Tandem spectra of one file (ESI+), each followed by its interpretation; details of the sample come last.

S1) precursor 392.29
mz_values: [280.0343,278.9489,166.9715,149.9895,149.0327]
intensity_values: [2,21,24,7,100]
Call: Reads as siloxane background ion. A better scan would help confirm this. Retention 335 s.

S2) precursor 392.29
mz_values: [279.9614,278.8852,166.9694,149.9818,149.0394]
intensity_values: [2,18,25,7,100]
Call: Reads as siloxane background ion. A better scan would help confirm this. Retention 337 s.

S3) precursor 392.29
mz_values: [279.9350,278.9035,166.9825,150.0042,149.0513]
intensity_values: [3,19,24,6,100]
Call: Reads as siloxane background ion. A better scan would help confirm this. Retention 338 s.

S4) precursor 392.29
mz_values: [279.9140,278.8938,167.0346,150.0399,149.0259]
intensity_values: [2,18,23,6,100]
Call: Reads as siloxane background ion. A better scan would help confirm this. Retention 339 s.

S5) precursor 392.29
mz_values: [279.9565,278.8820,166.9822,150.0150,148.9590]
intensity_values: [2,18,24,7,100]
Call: Reads as siloxane background ion. A better scan would help confirm this. Retention 340 s.

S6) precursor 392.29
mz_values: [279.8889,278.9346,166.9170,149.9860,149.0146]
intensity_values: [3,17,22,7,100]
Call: Reads as siloxane background ion. A better scan would help confirm this. Retention 341 s.

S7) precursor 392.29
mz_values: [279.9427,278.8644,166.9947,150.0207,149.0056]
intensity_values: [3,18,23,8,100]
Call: Reads as siloxane background ion. A better scan would help confirm this. Retention 343 s.

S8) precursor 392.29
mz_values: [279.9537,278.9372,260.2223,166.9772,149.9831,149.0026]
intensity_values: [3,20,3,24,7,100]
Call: Reads as siloxane background ion. A better scan would help confirm this. Retention 345 s.

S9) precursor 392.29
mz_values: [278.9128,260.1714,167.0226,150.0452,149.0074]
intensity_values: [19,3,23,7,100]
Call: Reads as siloxane background ion. A better scan would help confirm this. Retention 348 s.

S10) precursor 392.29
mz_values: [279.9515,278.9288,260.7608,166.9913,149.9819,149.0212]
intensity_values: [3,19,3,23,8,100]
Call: Reads as siloxane background ion. A better scan would help confirm this. Retention 350 s.

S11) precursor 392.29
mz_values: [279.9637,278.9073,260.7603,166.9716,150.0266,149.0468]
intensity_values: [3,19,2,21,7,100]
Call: Reads as siloxane background ion. Retention 351 s.

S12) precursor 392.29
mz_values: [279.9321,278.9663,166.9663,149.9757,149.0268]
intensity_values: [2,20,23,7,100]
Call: Reads as siloxane background ion. A better scan would help confirm this. Retention 352 s.

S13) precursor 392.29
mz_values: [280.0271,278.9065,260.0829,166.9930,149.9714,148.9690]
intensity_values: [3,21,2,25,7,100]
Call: Reads as siloxane background ion. A better scan would help confirm this. Retention 353 s.

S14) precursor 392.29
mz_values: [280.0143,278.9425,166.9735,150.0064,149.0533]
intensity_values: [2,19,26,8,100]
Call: Reads as siloxane background ion. A better scan would help confirm this. Retention 354 s.

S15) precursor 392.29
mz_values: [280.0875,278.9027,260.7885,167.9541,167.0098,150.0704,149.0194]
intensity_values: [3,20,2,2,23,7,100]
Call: Reads as siloxane background ion. A better scan would help confirm this. Retention 355 s.

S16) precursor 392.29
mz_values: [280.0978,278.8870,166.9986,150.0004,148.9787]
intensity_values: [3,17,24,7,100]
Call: Reads as siloxane background ion. A better scan would help confirm this. Retention 360 s.

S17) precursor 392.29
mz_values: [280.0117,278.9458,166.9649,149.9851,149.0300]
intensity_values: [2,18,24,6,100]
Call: Reads as siloxane background ion. A better scan would help confirm this. Retention 362 s.

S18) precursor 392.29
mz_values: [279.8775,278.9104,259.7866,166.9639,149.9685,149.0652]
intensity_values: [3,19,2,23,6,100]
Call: Reads as siloxane background ion. A better scan would help confirm this. Retention 364 s.

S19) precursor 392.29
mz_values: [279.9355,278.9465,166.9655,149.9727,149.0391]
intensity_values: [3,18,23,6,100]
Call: Reads as siloxane background ion. A better scan would help confirm this. Retention 383 s.

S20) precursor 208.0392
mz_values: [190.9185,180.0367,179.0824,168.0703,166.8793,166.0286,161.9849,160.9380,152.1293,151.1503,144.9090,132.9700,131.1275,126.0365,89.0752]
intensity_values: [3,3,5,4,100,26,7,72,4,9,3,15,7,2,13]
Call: Reads as inorganic or metal-containing ion. A better scan would help confirm this. Retention 569 s.

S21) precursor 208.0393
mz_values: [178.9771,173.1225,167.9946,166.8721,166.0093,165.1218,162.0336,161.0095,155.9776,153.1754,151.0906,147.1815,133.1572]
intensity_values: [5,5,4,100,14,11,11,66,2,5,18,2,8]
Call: Reads as inorganic or metal-containing ion. A better scan would help confirm this. Retention 573 s.

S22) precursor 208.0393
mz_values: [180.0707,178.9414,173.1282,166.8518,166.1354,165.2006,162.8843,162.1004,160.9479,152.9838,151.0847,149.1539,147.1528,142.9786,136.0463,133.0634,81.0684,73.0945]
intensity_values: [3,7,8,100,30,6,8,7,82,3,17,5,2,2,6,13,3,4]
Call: Reads as inorganic or metal-containing ion. A better scan would help confirm this. Retention 577 s.

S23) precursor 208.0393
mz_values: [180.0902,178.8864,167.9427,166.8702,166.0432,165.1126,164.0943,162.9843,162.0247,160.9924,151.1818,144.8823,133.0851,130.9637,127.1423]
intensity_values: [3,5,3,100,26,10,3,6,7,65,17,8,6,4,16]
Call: Reads as inorganic or metal-containing ion. A better scan would help confirm this. Retention 578 s.

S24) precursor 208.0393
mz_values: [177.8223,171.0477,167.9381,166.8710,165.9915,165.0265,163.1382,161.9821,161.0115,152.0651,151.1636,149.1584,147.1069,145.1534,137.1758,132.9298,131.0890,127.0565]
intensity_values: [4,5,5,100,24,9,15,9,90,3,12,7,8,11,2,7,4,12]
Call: Reads as inorganic or metal-containing ion. A better scan would help confirm this. Retention 583 s.

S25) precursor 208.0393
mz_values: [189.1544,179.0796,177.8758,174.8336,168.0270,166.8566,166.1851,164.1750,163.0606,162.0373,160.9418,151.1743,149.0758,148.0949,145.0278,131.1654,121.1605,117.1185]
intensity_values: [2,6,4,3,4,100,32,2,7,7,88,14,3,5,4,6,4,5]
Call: Reads as inorganic or metal-containing ion. A better scan would help confirm this. Retention 584 s.

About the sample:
Sample origin: Thalassiosira pseudonana
Instrument: Thermo Scientific LTQ FT Ultra
Method: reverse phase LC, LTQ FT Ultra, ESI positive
Extract: 90:10 water:acetonitrile
Title: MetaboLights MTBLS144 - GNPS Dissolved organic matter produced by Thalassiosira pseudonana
